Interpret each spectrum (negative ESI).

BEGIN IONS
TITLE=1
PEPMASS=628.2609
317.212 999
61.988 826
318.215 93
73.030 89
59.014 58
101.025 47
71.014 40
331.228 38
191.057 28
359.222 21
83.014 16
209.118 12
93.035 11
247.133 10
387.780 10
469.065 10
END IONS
Small ions: 73.030 C3H5O2-, 59.014 C2H3O2-. Energy setting: 27.5.

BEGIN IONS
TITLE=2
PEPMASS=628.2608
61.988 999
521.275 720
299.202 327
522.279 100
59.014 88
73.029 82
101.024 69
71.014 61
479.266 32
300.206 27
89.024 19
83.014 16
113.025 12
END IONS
Small ions: 101.024 C4H5O3-, 73.029 C3H5O2-, 71.014 C3H3O2-, 59.014 C2H3O2-. Energy setting: 27.5.

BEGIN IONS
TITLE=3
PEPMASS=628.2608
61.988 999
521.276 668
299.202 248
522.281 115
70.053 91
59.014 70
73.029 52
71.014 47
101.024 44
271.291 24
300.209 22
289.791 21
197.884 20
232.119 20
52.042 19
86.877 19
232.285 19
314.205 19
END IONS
Small ions: 73.029 C3H5O2-, 59.014 C2H3O2-. Energy setting: 27.5.

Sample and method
Source given for the study: Helianthus annuus
Acquired on: Q Exactive
Study: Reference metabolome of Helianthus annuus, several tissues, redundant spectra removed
